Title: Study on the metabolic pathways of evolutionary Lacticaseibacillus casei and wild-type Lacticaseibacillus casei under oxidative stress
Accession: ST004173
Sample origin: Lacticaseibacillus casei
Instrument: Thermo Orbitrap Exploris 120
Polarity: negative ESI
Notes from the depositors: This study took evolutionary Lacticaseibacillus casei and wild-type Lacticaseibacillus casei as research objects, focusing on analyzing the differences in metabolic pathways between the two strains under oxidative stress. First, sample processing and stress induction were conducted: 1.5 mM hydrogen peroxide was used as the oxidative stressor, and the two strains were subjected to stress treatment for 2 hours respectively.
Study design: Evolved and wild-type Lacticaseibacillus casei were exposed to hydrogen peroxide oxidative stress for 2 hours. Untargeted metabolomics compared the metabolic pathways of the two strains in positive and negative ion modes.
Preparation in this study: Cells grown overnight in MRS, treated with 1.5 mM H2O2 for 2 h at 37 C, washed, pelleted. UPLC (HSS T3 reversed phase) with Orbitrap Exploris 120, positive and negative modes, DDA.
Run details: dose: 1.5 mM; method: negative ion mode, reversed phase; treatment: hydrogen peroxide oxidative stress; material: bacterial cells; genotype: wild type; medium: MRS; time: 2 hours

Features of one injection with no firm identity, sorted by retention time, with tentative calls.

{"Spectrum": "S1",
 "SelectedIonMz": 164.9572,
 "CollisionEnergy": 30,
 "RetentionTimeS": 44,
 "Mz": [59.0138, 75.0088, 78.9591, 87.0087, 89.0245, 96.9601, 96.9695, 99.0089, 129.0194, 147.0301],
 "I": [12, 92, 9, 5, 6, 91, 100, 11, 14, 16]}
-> Unassigned. The spectrum may be mixed.

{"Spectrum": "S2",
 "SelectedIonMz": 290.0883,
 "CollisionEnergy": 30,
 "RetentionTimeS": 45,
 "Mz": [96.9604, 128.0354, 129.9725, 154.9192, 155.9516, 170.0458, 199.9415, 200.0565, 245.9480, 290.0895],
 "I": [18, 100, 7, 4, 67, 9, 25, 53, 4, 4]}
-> Tentatively N-Fructosyl pyroglutamate, O=C(O)C1CCC(=O)N1CC1(O)OC(CO)C(O)C1O or a related isomer (C11H17NO8, [M-H]-). Likely class: Carboxylic acids and derivatives. (p = 0.58).
Peak assignments: m/z 128.0354 C5H6NO3- | m/z 170.0458 C7H8NO4- | m/z 200.0565 C8H10NO5- (C3H6O3 lost) | m/z 290.0895 precursor

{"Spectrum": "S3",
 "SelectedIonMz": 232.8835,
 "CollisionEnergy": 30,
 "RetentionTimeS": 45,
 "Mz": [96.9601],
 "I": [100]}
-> Reads as inorganic or metal-containing ion. A better scan would help confirm this. (p = 0.78) The spectrum may be mixed.

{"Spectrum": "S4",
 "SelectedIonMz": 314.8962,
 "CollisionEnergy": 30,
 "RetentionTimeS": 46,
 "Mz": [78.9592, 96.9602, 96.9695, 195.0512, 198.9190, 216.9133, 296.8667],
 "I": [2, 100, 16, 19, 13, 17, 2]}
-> Reads as inorganic or metal-containing ion. (p = 0.80)

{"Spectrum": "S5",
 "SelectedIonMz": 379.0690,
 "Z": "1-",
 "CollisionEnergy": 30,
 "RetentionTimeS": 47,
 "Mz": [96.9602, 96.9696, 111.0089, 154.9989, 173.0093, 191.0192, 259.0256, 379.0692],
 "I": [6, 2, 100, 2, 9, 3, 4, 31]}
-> By mass alone: 173.0093 C6H5O6-, 111.0089 C5H3O3-.

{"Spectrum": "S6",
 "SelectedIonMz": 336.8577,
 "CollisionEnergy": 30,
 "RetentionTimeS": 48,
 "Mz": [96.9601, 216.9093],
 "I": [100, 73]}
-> Reads as inorganic or metal-containing ion. (p = 0.80)

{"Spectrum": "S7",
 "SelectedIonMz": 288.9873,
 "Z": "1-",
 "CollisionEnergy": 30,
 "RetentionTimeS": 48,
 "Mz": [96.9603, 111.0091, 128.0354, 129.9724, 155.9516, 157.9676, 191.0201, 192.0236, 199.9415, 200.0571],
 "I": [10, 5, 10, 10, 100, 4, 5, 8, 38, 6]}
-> Reads as inorganic or metal-containing ion. (p = 0.80)

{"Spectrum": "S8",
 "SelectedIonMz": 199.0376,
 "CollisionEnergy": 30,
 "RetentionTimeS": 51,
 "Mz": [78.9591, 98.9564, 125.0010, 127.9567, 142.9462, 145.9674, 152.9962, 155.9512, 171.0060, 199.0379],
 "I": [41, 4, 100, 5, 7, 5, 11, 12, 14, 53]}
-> Tentative composition C5H12O6P-. (p = 0.74).
Peak assignments: m/z 78.9591 O3P- | m/z 125.0010 C2H6O4P- (C3H6O2 lost) | m/z 152.9962 C3H6O5P- (C2H6O lost) | m/z 171.0060 C3H8O6P- (C2H4 lost) | m/z 199.0379 precursor

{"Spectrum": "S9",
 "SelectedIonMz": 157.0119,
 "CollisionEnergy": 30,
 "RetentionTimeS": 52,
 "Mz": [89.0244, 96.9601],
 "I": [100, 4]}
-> Tentative composition C4H6NaO5-. Another ion of the same compound would help confirm this. (p = 0.81).
Peak assignments: m/z 89.0244 C3H5O3- (CHNaO2 lost)

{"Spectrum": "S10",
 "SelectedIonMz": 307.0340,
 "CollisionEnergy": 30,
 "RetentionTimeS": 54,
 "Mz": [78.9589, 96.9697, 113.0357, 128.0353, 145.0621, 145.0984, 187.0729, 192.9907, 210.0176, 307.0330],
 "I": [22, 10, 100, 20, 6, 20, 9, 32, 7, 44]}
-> Tentative composition C9H12N2O8P-. (p = 0.85).
Peak assignments: m/z 78.9589 O3P- | m/z 96.9697 H2O4P- | m/z 113.0357 C4H5N2O2- | m/z 128.0353 C5H6NO3- | m/z 145.0621 C5H9N2O3- | m/z 187.0729 C7H11N2O4- | m/z 192.9907 C5H6O6P- | m/z 210.0176 C5H9NO6P- (C4H3NO2 lost) | m/z 307.0330 precursor

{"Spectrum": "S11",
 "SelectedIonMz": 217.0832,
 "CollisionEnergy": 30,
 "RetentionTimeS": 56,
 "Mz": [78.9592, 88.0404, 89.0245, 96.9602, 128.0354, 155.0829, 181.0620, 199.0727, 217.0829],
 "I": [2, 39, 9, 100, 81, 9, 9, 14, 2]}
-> Ion formula C8H13N2O5-; adduct and structure open. (p = 1.00) The spectrum may be mixed.
Peak assignments: m/z 88.0404 C3H6NO2- | m/z 89.0245 C3H5O3- | m/z 128.0354 C5H6NO3- (C3H7NO2 lost) | m/z 155.0829 C7H11N2O2- (CH2O3 lost) | m/z 181.0620 C8H9N2O3- (2 H2O lost) | m/z 199.0727 C8H11N2O4- (H2O lost) | m/z 217.0829 precursor

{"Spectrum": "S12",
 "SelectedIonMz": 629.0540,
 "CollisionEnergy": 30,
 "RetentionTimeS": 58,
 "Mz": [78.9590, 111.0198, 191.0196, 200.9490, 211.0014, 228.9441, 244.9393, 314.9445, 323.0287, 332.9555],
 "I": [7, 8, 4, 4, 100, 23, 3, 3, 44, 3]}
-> Likely formula C18H24N4O17P2 ([M-H]-, ion C18H23N4O17P2-). (p = 0.76).
Candidates for C18H24N4O17P2 [M-H]-, with the chance of each: 30% O=c1ccn(C2OC(COP(=O)(O)OP(=O)(O)OCC3OC(n4ccc(=O)[nH]c4=O)C(O)C3O)C(O)C2O)c(=O)[nH]1 | 3% O=c1ccn(C2OC(COP(=O)(O)OC3C(CO)OC(n4ccc(=O)[nH]c4=O)C3O)C(OP(=O)(O)O)C2O)c(=O)[nH]1 (in silico) | 67% not listed
Peak assignments: m/z 78.9590 O3P- | m/z 111.0198 C4H3N2O2- | m/z 191.0196 C6H7O7- | m/z 211.0014 C5H8O7P- | m/z 323.0287 C9H12N2O9P-

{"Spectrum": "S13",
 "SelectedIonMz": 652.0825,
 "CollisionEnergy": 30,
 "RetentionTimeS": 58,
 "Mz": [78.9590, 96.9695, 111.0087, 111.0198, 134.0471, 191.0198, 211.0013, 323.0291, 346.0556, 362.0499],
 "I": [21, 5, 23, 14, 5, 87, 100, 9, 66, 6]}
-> Ranked ion formulas (unconfirmed): C19H24N7O15P2- (score 0.47, explains 98%). By mass alone: 134.0471 C5H4N5-, 111.0198 C4H3N2O2-, 111.0087 C5H3O3-.

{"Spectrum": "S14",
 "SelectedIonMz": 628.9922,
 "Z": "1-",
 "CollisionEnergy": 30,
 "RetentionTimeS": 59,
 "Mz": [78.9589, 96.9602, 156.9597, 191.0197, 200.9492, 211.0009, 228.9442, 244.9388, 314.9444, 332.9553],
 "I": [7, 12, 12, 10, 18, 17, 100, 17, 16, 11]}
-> Reads as inorganic or metal-containing ion. (p = 0.80)

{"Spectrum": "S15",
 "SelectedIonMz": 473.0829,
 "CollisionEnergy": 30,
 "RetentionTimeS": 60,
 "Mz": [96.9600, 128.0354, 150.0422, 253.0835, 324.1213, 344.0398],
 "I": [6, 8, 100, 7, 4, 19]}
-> Mass differences fit C5H7NO3 to 344.0398. By mass alone: 128.0354 C5H6NO3-.

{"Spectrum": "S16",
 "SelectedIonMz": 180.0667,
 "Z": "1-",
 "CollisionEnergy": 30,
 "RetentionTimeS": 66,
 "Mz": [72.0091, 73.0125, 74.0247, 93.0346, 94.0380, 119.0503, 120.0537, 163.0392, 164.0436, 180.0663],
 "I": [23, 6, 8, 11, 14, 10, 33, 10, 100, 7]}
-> Ion formula C9H10NO3-; adduct and structure open. Some main peaks are unassigned, so the spectrum may be mixed.

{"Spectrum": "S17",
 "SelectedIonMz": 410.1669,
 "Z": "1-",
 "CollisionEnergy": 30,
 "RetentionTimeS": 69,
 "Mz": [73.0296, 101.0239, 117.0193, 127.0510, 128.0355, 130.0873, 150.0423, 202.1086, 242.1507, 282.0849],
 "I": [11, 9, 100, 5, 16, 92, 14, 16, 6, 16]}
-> By mass alone: 130.0873 C6H12NO2-, 128.0355 C5H6NO3-, 127.0510 C5H7N2O2-, 117.0193 C4H5O4-, 73.0296 C3H5O2-.

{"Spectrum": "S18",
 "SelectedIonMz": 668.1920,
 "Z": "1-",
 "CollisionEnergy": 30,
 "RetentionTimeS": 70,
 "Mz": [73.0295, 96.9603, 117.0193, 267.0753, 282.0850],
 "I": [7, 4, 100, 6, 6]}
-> By mass alone: 117.0193 C4H5O4-, 73.0295 C3H5O2-.

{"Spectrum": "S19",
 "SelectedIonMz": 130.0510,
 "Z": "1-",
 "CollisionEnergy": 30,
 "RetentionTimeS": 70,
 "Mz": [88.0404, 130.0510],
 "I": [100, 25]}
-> [M-H]- of C5H9NO3; best candidate, uncertain: N-acetylalanine, CC(=O)NC(C)C(=O)O. (p = 0.50).
Candidates for C5H9NO3 [M-H]-, with the chance of each: 50% N-acetylalanine, CC(=O)NC(C)C(=O)O | 17% N-Acetyl-beta-alanine, CC(=O)NCCC(=O)O | 33% not listed
Peak assignments: m/z 88.0404 C3H6NO2- (C2H2O lost) | m/z 130.0510 precursor

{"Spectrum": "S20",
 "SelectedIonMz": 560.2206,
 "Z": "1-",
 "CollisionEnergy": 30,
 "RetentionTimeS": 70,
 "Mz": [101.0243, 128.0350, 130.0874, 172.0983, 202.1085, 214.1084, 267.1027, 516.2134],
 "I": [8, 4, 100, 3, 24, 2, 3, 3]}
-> By mass alone: 130.0874 C6H12NO2-, 101.0243 C4H5O3-.

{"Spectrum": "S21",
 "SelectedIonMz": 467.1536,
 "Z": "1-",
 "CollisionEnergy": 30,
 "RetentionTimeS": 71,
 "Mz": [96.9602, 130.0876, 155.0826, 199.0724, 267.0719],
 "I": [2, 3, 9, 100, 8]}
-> Ranked ion formulas (unconfirmed): C18H23N6O9- (score 0.76, explains 92%). The first would be C18H24N6O9 as [M-H]-. If C18H23N6O9-: peaks explained: 267.0719 C9H15O9-, 199.0724 C8H11N2O4-, 155.0826 C7H11N2O2-.

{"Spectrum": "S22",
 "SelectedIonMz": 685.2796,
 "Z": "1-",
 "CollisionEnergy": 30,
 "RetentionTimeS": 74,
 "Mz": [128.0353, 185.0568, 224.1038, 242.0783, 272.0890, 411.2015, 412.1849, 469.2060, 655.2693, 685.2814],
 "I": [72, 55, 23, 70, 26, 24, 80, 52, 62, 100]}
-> Ranked ion formulas (unconfirmed): C27H49N4O12S2- (score 0.19, explains 100%). Mass differences fit CH2O to 655.2693. By mass alone: 128.0353 C5H6NO3-.

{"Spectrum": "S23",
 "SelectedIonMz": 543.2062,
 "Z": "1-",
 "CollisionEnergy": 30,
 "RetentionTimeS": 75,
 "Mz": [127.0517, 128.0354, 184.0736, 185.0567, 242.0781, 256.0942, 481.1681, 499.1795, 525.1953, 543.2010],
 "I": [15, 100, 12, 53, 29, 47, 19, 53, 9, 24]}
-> Ranked ion formulas (unconfirmed): C21H31N6O11- (score 0.47, explains 90%). By mass alone: 128.0354 C5H6NO3-, 127.0517 C5H7N2O2-.

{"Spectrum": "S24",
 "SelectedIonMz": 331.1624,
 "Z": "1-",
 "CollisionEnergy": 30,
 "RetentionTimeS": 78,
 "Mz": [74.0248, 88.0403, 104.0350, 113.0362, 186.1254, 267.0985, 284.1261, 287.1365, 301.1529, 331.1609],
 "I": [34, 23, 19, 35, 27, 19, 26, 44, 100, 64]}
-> Likely formula C13H24N4O6 ([M-H]-, ion C13H23N4O6-). (p = 0.95).
Peak assignments: m/z 74.0248 C2H4NO2- | m/z 88.0403 C3H6NO2- | m/z 104.0350 C3H6NO3- | m/z 113.0362 C4H5N2O2- | m/z 186.1254 C8H16N3O2- | m/z 267.0985 C12H15N2O5- (CH8N2O lost) | m/z 284.1261 C12H18N3O5- (CH5NO lost) | m/z 287.1365 C11H19N4O5- (C2H4O lost) | m/z 331.1609 precursor

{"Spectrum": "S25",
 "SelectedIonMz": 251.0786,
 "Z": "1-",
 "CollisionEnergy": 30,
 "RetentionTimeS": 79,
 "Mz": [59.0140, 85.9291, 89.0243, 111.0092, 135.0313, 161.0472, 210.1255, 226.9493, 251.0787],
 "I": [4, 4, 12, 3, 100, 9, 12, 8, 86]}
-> [M-H]- of C10H12N4O4; best candidate, uncertain: Deoxyinosine, O=c1[nH]cnc2c1ncn2C1CC(O)C(CO)O1. (p = 0.60).
Candidates for C10H12N4O4 [M-H]-, with the chance of each: 60% Deoxyinosine, O=c1[nH]cnc2c1ncn2C1CC(O)C(CO)O1 | 3% 1-[4-hydroxy-5-(hydroxymethyl)oxolan-2-yl]-7H-purin-6-one, O=c1c2[nH]cnc2ncn1C1CC(O)C(CO)O1 | 37% not listed
Peak assignments: m/z 89.0243 C3H5O3- | m/z 135.0313 C5H3N4O- | m/z 161.0472 C7H5N4O- (C3H6O3 lost) | m/z 251.0787 precursor

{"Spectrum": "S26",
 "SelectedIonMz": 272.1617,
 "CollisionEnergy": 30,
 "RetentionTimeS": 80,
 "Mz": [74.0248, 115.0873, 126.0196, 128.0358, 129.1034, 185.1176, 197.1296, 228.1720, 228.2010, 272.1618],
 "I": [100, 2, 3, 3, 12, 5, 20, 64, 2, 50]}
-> Tentatively Val-Val-Gly, CC(C)C(N)C(=O)NC(C(=O)NCC(=O)O)C(C)C or a related isomer (C12H23N3O4, [M-H]-). (p = 0.64).
Candidates for C12H23N3O4 [M-H]-, with the chance of each: 64% Val-Val-Gly, CC(C)C(N)C(=O)NC(C(=O)NCC(=O)O)C(C)C | 36% not listed
Peak assignments: m/z 74.0248 C2H4NO2- | m/z 129.1034 C6H13N2O- | m/z 185.1176 C10H17O3- (C2H5N3O lost) | m/z 197.1296 C10H17N2O2- (C2H5NO2 lost) | m/z 228.1720 C11H22N3O2- (CO2 lost) | m/z 272.1618 precursor

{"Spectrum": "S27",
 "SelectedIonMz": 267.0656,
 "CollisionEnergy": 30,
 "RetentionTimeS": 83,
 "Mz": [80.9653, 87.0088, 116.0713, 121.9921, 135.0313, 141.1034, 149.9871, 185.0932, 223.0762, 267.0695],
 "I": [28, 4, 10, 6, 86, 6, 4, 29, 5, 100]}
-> By mass alone: 141.1034 C7H13N2O-, 135.0313 C5H3N4O-.

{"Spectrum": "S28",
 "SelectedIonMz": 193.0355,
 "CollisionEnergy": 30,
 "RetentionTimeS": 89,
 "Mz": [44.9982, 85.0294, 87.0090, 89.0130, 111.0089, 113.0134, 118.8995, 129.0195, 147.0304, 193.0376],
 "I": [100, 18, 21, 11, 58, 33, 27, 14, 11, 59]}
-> Mass differences fit CH2O2 to 147.0304, CH2O2 + H2O to 129.0195. By mass alone: 147.0304 C5H7O5-, 129.0195 C5H5O4-, 87.0090 C3H3O3-, 85.0294 C4H5O2-.

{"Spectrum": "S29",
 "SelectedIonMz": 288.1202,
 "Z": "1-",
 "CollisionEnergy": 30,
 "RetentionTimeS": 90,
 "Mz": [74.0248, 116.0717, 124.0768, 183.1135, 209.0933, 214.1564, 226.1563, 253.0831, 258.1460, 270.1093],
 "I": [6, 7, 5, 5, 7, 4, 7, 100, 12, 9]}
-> Tentatively Asp-Gly-Val, CC(C)C(NC(=O)CNC(=O)C(N)CC(=O)O)C(=O)O or a related isomer (C11H19N3O6, [M-H]-). Likely class: Polypeptides. (p = 0.66).
Candidates for C11H19N3O6 [M-H]-, with the chance of each: 66% Asp-Gly-Val, CC(C)C(NC(=O)CNC(=O)C(N)CC(=O)O)C(=O)O | 34% not listed
Peak assignments: m/z 74.0248 C2H4NO2- | m/z 116.0717 C5H10NO2- | m/z 124.0768 C7H10NO- | m/z 183.1135 C9H15N2O2- | m/z 209.0933 C10H13N2O3- (CH5NO3 lost) | m/z 253.0831 C11H13N2O5- (H2O + NH3 lost) | m/z 270.1093 C11H16N3O5- (H2O lost)

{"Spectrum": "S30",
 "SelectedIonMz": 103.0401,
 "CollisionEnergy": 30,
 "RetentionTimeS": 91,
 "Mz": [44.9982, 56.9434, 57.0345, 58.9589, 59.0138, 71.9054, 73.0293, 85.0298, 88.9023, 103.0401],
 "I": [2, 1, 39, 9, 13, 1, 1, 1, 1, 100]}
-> Ion formula C4H7O3-; adduct and structure open. A better scan would help confirm this. (p = 0.98).
Peak assignments: m/z 44.9982 CHO2- (C3H6O lost) | m/z 57.0345 C3H5O- (CH2O2 lost) | m/z 59.0138 C2H3O2- (C2H4O lost) | m/z 103.0401 precursor

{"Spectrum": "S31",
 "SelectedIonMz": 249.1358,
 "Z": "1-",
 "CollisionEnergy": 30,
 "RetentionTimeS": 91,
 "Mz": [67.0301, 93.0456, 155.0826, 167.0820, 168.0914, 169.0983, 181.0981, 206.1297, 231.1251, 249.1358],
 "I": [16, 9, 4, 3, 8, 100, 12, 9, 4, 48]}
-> Tentatively Cyclo(histidyl-leucyl), CC(C)CC1NC(=O)C(Cc2cnc[nH]2)NC1=O or a related isomer (C12H18N4O2, [M-H]-). (p = 0.67).
Candidates for C12H18N4O2 [M-H]-, with the chance of each: 67% Cyclo(histidyl-leucyl), CC(C)CC1NC(=O)C(Cc2cnc[nH]2)NC1=O | 33% not listed
Peak assignments: m/z 67.0301 C3H3N2- | m/z 93.0456 C5H5N2- | m/z 169.0983 C8H13N2O2- (C4H4N2 lost) | m/z 181.0981 C9H13N2O2- (C3H4N2 lost) | m/z 206.1297 C11H16N3O- (HNCO lost) | m/z 231.1251 C12H15N4O- (H2O lost) | m/z 249.1358 precursor

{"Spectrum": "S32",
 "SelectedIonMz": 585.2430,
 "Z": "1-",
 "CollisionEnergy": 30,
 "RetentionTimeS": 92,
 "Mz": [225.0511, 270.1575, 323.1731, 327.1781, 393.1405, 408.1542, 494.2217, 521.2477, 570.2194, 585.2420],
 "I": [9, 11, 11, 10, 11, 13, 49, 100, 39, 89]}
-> No confident match or formula.

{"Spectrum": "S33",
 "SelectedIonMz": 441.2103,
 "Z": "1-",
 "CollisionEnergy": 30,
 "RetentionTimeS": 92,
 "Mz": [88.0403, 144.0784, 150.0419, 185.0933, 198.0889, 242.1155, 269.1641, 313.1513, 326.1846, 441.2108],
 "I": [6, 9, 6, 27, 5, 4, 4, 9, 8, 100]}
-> Likely formula C18H30N6O7 ([M-H]-, ion C18H29N6O7-). A better scan would help confirm this. (p = 0.90).
Peak assignments: m/z 88.0403 C3H6NO2- | m/z 144.0784 C5H10N3O2- | m/z 150.0419 C5H4N5O- | m/z 185.0933 C8H13N2O3- | m/z 198.0889 C8H12N3O3- | m/z 242.1155 C10H16N3O4- | m/z 313.1513 C13H21N4O5- | m/z 326.1846 C16H26N2O5-• | m/z 441.2108 precursor

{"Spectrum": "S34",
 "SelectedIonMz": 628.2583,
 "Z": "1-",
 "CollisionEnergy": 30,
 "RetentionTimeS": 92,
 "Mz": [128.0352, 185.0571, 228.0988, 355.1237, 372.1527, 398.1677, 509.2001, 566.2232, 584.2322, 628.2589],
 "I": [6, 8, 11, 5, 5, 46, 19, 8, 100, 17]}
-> Likely formula C25H39N7O12 ([M-H]-, ion C25H38N7O12-). (p = 0.88).
Peak assignments: m/z 128.0352 C5H6NO3- | m/z 185.0571 C7H9N2O4- | m/z 228.0988 C9H14N3O4- | m/z 372.1527 C14H22N5O7- | m/z 509.2001 C21H29N6O9- | m/z 584.2322 C23H34N7O11- (C2H4O lost) | m/z 628.2589 precursor
